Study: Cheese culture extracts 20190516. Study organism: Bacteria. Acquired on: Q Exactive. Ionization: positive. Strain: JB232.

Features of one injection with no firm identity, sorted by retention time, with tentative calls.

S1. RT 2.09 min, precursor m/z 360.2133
25-100%:
72.0811 [C4H10N+], 86.0966 [C5H12N+], 132.1020 [C6H14NO2+], 183.1130 [C9H15N2O2+ (loss of C7H15NO4)], 201.1235 [C9H17N2O3+ (loss of C7H13NO3)]
5-25%:
84.0446 [C4H6NO+], 102.0551 [C4H8NO2+], 138.0914 [C8H12NO+], 156.1020 [C8H14NO2+], 211.1080 [C10H15N2O3+ (loss of C6H15NO3)], 229.1187 [C10H17N2O4+ (loss of C6H13NO2)], 231.1711 [C11H23N2O3+ (loss of C5H7NO3)]
0-5%:
155.1183 [C8H15N2O+]
Best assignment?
Tentatively Glu-Val-Leu, CC(C)CC(NC(=O)C(NC(=O)C(N)CCC(=O)O)C(C)C)C(=O)O or a related isomer (C16H29N3O6, [M+H]+). Likely class: Carboxylic acids and derivatives. (p = 0.52).
Ranked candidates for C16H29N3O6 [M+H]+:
  Glu-Val-Leu, CC(C)CC(NC(=O)C(NC(=O)C(N)CCC(=O)O)C(C)C)C(=O)O (26%)
  Glu-Val-Ile, CCC(C)C(NC(=O)C(NC(=O)C(N)CCC(=O)O)C(C)C)C(=O)O (5%)
  other (69%)

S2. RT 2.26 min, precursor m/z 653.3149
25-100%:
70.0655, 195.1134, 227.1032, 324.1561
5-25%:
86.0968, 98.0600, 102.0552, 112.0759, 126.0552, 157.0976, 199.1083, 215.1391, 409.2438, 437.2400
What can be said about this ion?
Fragments with one fitting formula: 157.0976 C7H13N2O2+, 126.0552 C6H8NO2+, 112.0759 C6H10NO+, 102.0552 C4H8NO2+, 98.0600 C5H8NO+, 86.0968 C5H12N+, 70.0655 C4H8N+.

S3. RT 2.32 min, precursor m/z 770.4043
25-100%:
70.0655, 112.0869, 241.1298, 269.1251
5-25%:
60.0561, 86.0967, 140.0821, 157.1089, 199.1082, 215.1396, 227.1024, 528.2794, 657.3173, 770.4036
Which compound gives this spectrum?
Fragments with one fitting formula: 157.1089 C6H13N4O+, 140.0821 C6H10N3O+, 112.0869 C5H10N3+, 86.0967 C5H12N+, 70.0655 C4H8N+.

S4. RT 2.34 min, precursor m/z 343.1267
25-100%:
246.0738 [C11H13NNaO4+ (loss of C5H7NO)], 343.1270 [precursor]
5-25%:
91.8678, 138.0528 [C5H9NNaO2+]
0-5%:
70.0655 [C4H8N+], 79.9978, 84.0448 [C4H6NO+], 87.8628, 184.7829, 325.1123
Which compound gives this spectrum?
C16H20N2NaO5+; most likely C16H20N2O5 as [M+Na]+. No structure assigned. (p = 0.79).
Ranked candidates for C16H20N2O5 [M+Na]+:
  Z-ala-pro-oh, CC(NC(=O)OCc1ccccc1)C(=O)N1CCCC1C(=O)O (39%)
  O=C(CC(Cc1ccccc1)C(=O)N1CCCC1C(=O)O)NO (6%)
  other (55%)

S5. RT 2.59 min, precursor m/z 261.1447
25-100%:
84.0446 [C4H6NO+ (loss of C7H15NO4)], 86.0966 [C5H12N+ (loss of C6H9NO5)], 132.1021 [C6H14NO2+ (loss of C5H7NO3)], 197.1286 [C10H17N2O2+ (loss of CH2O2 + H2O)], 243.1343 [C11H19N2O4+ (loss of H2O)]
5-25%:
102.0551 [C4H8NO2+ (loss of C7H13NO3)], 129.0660 [C5H9N2O2+ (loss of C6H12O3)], 141.0659 [C6H9N2O2+ (loss of C5H12O3)], 225.1237 [C11H17N2O3+ (loss of 2 H2O)]
What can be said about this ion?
Tentatively Glu-Leu, CC(C)CC(NC(=O)C(N)CCC(=O)O)C(=O)O or a related isomer (C11H20N2O5, [M+H]+). (p = 0.52).
Ranked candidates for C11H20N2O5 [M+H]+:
  Glu-Leu, CC(C)CC(NC(=O)C(N)CCC(=O)O)C(=O)O (31%)
  glutamylisoleucine, CCC(C)C(NC(=O)C(N)CCC(=O)O)C(=O)O (4%)
  other (65%)

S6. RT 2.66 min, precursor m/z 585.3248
25-100%:
70.0655 [C4H8N+], 169.1338 [C9H17N2O+], 183.1494 [C10H19N2O+], 197.1287 [C10H17N2O2+], 328.2236 [C16H30N3O4+]
5-25%:
72.0811 [C4H10N+], 84.0446 [C4H6NO+], 86.0966 [C5H12N+], 171.0768 [C7H11N2O3+], 211.1443 [C11H19N2O2+], 212.1033 [C9H14N3O3+], 219.0800 [C16H11O+], 240.0982 [C10H14N3O4+], 339.2032 [C16H27N4O4+]
Identity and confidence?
Tentatively CC(C)CC(NC(=O)C(NC(=O)C1CCCN1C(=O)C(CCC(=O)O)NC(=O)C(N)CCC(N)=O)C(C)C)C(=O)O or a related isomer (C26H44N6O9, [M+H]+). (p = 0.51).
Ranked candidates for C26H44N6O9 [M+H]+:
  CC(C)CC(NC(=O)C(NC(=O)C1CCCN1C(=O)C(CCC(=O)O)NC(=O)C(N)CCC(N)=O)C(C)C)C(=O)O (10%)
  other (90%)

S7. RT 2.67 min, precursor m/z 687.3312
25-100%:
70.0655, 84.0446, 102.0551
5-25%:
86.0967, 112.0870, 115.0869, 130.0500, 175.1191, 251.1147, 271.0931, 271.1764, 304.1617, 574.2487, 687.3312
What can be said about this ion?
Fragments with one fitting formula: 130.0500 C5H8NO3+, 115.0869 C5H11N2O+, 112.0870 C5H10N3+, 102.0551 C4H8NO2+, 86.0967 C5H12N+, 84.0446 C4H6NO+, 70.0655 C4H8N+.

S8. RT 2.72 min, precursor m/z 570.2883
25-100%:
70.0657 [C4H8N+], 72.0812 [C4H10N+], 84.0444 [C4H6NO+], 86.0966 [C5H12N+], 87.0555 [C3H7N2O+], 185.1654 [C10H21N2O+], 213.1600 [C11H21N2O2+], 226.0826 [C9H12N3O4+], 244.0927 [C9H14N3O5+], 358.1384 [C15H22N2O8+•]
5-25%:
102.0553 [C4H8NO2+], 110.0716 [C5H8N3+], 265.1554 [C14H21N2O3+], 340.1248 [C13H18N5O6+]
What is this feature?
C24H40N7O9+; most likely C24H39N7O9 as [M+H]+. No structure assigned. (p = 0.82)

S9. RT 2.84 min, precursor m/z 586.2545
25-100%:
72.0811 [C4H10N+], 102.0551 [C4H8NO2+], 150.0585 [C5H12NO2S+], 181.0973 [C9H13N2O2+], 183.1131 [C9H15N2O2+], 201.1236 [C9H17N2O3+], 209.0924 [C10H13N2O3+], 338.1351 [C15H20N3O6+], 409.2089 [C19H29N4O6+ (loss of C6H11NO3S)]
5-25%:
70.0655 [C4H8N+], 84.0446 [C4H6NO+], 86.0966 [C5H12N+], 229.1185 [C10H17N2O4+], 249.1267 [C10H21N2O3S+]
Which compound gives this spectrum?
Ion formula probably C25H40N5O9S+. (p = 0.56).
Ranked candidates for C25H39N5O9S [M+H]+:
  CSCCC(NC(=O)C(NC(=O)C(CCC(=O)O)NC(=O)C1CCCN1C(=O)C1CCC(=O)N1)C(C)C)C(=O)O (in silico) (10%)
  other (90%)

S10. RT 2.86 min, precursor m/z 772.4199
25-100%:
72.0812 [C4H10N+], 86.0966 [C5H12N+], 132.0771 [C4H10N3O2+], 226.0826 [C9H12N3O4+], 243.1095 [C9H15N4O4+]
5-25%:
84.0447 [C4H6NO+], 87.0555 [C3H7N2O+], 91.8674, 101.0714 [C4H9N2O+], 129.1028 [C6H13N2O+], 132.1023 [C6H14NO2+], 157.0972 [C7H13N2O2+], 171.1131 [C8H15N2O2+], 371.1924
What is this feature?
C33H58N9O12+; most likely C33H57N9O12 as [M+H]+. No structure assigned. (p = 0.90)

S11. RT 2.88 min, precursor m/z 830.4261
25-100%:
86.0966 [C5H12N+], 183.1131 [C9H15N2O2+], 201.1236 [C9H17N2O3+], 229.1187 [C10H17N2O4+], 244.0932 [C9H14N3O5+]
5-25%:
72.0811 [C4H10N+], 87.0555 [C3H7N2O+], 102.0551 [C4H8NO2+], 211.1081 [C10H15N2O3+], 216.0983 [C8H14N3O4+], 226.0827 [C9H12N3O4+], 228.1345 [C10H18N3O3+], 246.1454 [C10H20N3O4+], 357.1777 [C15H25N4O6+]
What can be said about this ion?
C35H60N9O14+; most likely C35H59N9O14 as [M+H]+. No structure assigned. (p = 0.81)

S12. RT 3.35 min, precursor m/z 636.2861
25-100%:
348.1555 [C17H22N3O5+], 376.1494 [C16H23N3NaO6+], 394.1591 [C16H25N3NaO7+], 523.2021 [C21H32N4NaO10+ (loss of C6H11NO)], 636.2867 [precursor]
5-25%:
91.8636, 91.8686, 152.0321 [C5H7NNaO3+], 170.0422 [C5H9NNaO4+], 219.1116, 247.1057 [C11H16N2NaO3+], 265.1170 [C11H18N2NaO4+], 283.1260, 286.9859
What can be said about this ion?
C27H43N5NaO11+; most likely C27H43N5O11 as [M+Na]+. No structure assigned. Likely class: Polypeptides. Another ion of the same compound would help confirm this. (p = 0.85)

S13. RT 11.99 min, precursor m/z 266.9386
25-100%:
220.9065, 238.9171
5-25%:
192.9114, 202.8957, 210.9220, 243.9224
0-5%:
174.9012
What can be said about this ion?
Likely inorganic or metal-containing ion. (p = 0.80)
